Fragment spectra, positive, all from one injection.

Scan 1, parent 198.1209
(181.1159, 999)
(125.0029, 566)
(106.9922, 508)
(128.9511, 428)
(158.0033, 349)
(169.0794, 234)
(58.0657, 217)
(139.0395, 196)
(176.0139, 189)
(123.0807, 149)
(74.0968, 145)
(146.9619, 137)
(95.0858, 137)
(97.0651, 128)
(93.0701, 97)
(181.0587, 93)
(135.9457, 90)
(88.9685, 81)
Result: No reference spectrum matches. No confident formula. By mass alone: 74.0968 C4H12N+, 58.0657 C3H8N+. RT = 185 s

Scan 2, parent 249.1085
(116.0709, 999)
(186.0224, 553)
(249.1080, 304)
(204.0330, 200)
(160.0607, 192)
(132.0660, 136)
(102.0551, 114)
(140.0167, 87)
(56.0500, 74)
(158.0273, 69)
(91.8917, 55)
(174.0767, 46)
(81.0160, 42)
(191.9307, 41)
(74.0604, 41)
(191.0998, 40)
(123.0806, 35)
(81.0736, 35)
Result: [M+H]+ of C9H16N2O6; best candidate, uncertain: 2-[2-[bis(carboxymethyl)amino]ethyl-methylamino]acetic acid, CN(CCN(CC(=O)O)CC(=O)O)CC(=O)O. Class: Carboxylic acids and derivatives. RT = 62 s.
Peak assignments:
m/z 56.0500 C3H6N+
m/z 74.0604 C3H8NO+
m/z 102.0551 C4H8NO2+
m/z 116.0709 C5H10NO2+
m/z 132.0660 C5H10NO3+
m/z 160.0607 C6H10NO4+ loss of C3H7NO2
m/z 174.0767 C7H12NO4+ loss of C2H5NO2
m/z 249.1080 C9H17N2O6+ precursor
Structure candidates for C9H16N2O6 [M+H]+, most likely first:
2-[2-[bis(carboxymethyl)amino]ethyl-methylamino]acetic acid, CN(CCN(CC(=O)O)CC(=O)O)CC(=O)O: 56%
not listed: 44%

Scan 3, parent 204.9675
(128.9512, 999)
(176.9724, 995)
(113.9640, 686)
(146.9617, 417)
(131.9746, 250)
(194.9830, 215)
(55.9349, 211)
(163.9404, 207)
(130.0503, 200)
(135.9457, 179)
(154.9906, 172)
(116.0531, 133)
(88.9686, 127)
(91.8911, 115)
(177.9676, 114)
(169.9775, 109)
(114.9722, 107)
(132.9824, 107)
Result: Likely inorganic or metal-containing ion. RT = 597 s

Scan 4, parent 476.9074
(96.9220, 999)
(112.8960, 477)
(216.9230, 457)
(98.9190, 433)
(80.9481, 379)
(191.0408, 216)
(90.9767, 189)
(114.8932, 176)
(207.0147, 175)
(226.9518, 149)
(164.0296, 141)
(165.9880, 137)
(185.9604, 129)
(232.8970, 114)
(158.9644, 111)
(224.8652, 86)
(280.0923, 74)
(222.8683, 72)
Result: Likely inorganic or metal-containing ion. RT = 37 s

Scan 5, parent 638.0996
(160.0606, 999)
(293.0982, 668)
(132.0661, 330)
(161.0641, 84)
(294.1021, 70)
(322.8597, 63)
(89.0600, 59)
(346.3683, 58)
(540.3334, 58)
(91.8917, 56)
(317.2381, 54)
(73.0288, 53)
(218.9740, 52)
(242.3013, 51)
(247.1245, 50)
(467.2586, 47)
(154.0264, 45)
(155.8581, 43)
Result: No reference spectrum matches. No confident formula. By mass alone: 132.0661 C5H10NO3+, 89.0600 C4H9O2+, 73.0288 C3H5O2+. RT = 227 s

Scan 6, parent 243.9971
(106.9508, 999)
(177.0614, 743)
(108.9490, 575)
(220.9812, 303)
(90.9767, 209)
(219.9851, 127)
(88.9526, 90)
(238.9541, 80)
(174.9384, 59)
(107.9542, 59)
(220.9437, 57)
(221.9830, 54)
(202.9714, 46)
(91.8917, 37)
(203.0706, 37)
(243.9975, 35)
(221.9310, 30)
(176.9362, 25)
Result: Likely inorganic or metal-containing ion. RT = 35 s

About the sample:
Source: Rattus norvegicus
Mass spectrometer: Q Exactive
Sex: female
Time: baseline
Project: Nicotine Feeding Response Metabolomics
